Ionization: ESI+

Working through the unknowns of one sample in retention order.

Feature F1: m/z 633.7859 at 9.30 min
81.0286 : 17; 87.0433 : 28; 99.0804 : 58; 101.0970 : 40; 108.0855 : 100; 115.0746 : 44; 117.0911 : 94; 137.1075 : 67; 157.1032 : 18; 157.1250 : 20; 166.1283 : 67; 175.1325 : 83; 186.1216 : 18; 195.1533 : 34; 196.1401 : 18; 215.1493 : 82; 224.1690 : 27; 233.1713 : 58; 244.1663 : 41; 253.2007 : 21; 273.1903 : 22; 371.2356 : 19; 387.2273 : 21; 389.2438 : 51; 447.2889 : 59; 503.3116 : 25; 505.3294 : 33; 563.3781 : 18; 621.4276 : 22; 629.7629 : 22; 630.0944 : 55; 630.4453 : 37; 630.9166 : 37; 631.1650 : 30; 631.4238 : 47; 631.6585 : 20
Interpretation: Fragments with one fitting formula: 137.1075 C8H13N2+, 117.0911 C6H13O2+, 99.0804 C6H11O+, 87.0433 C4H7O2+.

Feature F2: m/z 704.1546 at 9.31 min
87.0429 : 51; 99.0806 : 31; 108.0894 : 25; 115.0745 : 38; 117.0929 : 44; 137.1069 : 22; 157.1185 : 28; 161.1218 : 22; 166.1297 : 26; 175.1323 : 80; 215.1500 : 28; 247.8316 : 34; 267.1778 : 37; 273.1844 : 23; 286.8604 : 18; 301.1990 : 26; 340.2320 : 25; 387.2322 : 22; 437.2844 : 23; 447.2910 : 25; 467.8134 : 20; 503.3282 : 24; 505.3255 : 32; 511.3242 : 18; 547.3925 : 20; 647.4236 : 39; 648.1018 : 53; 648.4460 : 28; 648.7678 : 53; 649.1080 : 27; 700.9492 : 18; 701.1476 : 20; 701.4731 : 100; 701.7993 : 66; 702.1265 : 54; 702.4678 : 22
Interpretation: Fragments with one fitting formula: 137.1069 C8H13N2+, 99.0806 C6H11O+.

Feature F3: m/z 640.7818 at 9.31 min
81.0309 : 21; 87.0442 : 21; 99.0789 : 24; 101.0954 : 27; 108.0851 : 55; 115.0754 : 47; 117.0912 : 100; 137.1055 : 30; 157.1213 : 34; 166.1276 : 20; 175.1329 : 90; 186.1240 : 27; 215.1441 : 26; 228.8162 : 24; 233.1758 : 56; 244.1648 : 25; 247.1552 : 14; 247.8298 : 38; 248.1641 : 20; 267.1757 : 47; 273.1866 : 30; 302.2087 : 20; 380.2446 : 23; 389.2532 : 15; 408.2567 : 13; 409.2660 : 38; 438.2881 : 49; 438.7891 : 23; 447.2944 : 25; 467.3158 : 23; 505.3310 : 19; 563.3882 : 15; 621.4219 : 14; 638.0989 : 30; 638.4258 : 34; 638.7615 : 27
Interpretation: Fragments with one fitting formula: 117.0912 C6H13O2+, 115.0754 C6H11O2+, 87.0442 C4H7O2+.

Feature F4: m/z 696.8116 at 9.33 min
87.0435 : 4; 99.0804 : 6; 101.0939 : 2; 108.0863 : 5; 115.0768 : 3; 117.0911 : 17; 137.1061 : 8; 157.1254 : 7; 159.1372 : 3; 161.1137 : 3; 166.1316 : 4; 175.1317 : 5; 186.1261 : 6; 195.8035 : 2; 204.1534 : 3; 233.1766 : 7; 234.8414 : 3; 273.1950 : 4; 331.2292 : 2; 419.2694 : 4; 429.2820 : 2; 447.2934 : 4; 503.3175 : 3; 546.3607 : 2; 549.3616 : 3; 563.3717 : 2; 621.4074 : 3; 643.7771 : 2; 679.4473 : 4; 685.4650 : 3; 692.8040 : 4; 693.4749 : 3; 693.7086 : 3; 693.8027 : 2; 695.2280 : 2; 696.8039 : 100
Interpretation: Fragments with one fitting formula: 117.0911 C6H13O2+, 99.0804 C6H11O+, 87.0435 C4H7O2+.

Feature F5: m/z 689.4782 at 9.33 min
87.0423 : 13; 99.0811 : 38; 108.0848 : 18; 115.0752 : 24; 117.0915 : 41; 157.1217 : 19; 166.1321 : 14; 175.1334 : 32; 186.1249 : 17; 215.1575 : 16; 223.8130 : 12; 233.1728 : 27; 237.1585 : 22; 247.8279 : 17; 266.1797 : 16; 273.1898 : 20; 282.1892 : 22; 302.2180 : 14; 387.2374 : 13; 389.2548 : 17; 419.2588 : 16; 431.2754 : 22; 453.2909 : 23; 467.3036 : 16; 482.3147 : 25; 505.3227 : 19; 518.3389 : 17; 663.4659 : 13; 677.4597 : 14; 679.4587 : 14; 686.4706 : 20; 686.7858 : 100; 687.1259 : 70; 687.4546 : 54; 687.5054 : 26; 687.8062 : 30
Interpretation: Fragments with one fitting formula: 117.0915 C6H13O2+, 115.0752 C6H11O2+.

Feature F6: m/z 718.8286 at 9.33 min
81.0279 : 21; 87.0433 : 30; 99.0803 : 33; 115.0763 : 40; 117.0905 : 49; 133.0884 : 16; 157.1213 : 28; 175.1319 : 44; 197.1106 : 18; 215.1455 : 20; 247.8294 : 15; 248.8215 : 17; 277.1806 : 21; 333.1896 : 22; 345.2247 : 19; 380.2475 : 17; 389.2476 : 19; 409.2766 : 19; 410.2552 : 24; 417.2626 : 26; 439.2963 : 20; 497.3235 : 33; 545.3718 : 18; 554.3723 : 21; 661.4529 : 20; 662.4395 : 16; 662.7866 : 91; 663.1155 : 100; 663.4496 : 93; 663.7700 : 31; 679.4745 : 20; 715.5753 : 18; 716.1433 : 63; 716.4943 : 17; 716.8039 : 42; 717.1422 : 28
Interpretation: Fragments with one fitting formula: 99.0803 C6H11O+, 87.0433 C4H7O2+.

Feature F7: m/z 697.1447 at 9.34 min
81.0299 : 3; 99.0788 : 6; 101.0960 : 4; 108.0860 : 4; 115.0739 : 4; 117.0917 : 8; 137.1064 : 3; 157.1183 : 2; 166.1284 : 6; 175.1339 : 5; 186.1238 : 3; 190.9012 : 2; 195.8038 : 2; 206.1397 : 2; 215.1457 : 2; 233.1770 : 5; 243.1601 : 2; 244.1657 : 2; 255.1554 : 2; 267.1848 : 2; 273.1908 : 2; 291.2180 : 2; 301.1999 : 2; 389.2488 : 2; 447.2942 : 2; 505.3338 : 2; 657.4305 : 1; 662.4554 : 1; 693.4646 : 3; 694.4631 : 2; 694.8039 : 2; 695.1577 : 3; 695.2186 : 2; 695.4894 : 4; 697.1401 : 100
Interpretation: Fragments with one fitting formula: 137.1064 C8H13N2+, 101.0960 C6H13O+.

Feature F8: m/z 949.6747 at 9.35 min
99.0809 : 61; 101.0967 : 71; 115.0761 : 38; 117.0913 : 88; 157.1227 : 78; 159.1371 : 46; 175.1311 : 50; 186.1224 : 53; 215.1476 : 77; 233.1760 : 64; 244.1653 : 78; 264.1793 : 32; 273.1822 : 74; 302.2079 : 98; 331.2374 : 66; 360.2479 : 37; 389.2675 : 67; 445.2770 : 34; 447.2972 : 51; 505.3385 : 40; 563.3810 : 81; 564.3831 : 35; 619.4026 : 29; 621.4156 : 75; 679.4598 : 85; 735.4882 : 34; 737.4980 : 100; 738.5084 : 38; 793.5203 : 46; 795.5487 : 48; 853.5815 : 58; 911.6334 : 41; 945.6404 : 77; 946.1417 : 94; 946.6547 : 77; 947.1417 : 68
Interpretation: Fragments with one fitting formula: 157.1227 C9H17O2+, 117.0913 C6H13O2+, 99.0809 C6H11O+.

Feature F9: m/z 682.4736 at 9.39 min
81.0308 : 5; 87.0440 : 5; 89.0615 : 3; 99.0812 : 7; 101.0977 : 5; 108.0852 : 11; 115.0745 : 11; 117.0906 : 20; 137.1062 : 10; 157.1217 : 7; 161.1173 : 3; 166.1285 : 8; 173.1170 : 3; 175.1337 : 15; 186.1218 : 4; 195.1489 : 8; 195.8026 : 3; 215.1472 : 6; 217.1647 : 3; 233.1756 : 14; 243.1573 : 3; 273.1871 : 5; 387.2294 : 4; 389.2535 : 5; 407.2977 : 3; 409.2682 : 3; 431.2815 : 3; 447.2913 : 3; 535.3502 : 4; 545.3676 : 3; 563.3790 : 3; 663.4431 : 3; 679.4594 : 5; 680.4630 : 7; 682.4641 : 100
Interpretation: Fragments with one fitting formula: 173.1170 C9H17O3+, 161.1173 C8H17O3+, 117.0906 C6H13O2+, 87.0440 C4H7O2+.

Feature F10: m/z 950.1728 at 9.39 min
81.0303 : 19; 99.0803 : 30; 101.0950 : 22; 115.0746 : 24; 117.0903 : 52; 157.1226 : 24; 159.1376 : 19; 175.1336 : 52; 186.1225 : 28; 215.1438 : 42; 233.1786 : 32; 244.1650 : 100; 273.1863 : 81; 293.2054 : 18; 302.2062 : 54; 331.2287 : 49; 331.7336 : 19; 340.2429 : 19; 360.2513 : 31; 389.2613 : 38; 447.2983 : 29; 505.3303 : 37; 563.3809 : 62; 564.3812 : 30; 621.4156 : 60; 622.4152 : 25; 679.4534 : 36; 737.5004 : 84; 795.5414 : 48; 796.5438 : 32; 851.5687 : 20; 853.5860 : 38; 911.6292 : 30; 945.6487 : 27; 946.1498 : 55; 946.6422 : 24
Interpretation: Fragments with one fitting formula: 159.1376 C9H19O2+, 157.1226 C9H17O2+, 99.0803 C6H11O+.

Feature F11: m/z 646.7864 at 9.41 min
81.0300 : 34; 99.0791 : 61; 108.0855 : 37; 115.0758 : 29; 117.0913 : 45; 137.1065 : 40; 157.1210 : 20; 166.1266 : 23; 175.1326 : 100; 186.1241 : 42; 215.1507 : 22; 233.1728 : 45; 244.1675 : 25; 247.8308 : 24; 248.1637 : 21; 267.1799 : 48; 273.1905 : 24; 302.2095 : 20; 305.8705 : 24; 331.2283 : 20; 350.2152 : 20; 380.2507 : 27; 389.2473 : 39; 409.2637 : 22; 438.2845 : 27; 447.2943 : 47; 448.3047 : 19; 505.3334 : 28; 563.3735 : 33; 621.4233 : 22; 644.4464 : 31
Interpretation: Fragments with one fitting formula: 137.1065 C8H13N2+, 117.0913 C6H13O2+, 115.0758 C6H11O2+.

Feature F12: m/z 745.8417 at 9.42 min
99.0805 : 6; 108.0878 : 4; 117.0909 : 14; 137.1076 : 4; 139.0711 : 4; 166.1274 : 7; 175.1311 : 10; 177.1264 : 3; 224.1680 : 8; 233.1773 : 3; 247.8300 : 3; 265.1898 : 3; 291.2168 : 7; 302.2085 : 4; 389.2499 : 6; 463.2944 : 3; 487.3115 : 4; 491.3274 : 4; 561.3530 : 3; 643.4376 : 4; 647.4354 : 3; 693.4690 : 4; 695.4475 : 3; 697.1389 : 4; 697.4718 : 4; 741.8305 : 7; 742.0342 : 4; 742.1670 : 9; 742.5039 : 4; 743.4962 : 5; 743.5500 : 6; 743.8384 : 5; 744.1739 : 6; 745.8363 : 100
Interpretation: Fragments with one fitting formula: 137.1076 C8H13N2+, 117.0909 C6H13O2+, 99.0805 C6H11O+.

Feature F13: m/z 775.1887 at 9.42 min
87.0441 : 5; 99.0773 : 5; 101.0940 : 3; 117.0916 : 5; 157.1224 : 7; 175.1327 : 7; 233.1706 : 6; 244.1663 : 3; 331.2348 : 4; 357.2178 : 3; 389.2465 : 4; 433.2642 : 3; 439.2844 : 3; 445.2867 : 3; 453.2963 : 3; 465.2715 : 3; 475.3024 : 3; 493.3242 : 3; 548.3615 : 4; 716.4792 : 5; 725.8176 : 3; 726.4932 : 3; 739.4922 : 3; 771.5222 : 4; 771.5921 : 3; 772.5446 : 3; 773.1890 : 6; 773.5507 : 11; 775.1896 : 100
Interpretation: Fragments with one fitting formula: 157.1224 C9H17O2+, 87.0441 C4H7O2+.

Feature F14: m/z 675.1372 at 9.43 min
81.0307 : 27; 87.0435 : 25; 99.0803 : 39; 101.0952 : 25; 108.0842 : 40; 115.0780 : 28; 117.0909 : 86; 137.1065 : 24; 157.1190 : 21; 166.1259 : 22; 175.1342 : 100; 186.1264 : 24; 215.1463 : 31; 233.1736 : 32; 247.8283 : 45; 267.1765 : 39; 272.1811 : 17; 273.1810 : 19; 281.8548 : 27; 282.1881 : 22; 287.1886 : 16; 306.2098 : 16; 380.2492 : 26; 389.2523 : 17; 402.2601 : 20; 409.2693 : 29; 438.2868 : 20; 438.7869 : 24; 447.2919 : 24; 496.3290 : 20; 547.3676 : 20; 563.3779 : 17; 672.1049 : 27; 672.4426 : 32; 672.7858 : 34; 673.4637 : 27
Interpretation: Fragments with one fitting formula: 137.1065 C8H13N2+, 117.0909 C6H13O2+, 99.0803 C6H11O+, 87.0435 C4H7O2+.

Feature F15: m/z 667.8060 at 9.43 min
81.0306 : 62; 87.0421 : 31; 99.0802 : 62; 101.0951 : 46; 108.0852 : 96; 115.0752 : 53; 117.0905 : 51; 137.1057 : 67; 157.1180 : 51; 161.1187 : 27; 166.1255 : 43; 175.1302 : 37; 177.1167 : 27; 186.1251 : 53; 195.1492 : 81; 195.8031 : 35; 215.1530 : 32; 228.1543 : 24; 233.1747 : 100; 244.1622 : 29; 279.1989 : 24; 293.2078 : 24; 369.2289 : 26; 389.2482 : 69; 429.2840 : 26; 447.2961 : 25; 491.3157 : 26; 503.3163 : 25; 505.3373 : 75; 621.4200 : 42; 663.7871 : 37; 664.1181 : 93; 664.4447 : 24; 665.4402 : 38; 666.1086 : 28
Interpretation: Fragments with one fitting formula: 115.0752 C6H11O2+, 99.0802 C6H11O+.

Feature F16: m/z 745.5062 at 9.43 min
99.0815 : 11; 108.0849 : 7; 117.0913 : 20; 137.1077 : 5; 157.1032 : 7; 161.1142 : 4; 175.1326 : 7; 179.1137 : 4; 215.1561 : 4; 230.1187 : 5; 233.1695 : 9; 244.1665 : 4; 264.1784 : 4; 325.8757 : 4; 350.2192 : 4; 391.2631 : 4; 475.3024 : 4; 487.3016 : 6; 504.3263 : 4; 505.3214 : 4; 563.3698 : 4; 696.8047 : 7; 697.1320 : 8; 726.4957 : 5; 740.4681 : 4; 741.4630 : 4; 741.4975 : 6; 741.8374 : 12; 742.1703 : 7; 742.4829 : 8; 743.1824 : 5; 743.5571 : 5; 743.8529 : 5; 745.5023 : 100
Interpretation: Fragments with one fitting formula: 137.1077 C8H13N2+, 117.0913 C6H13O2+.
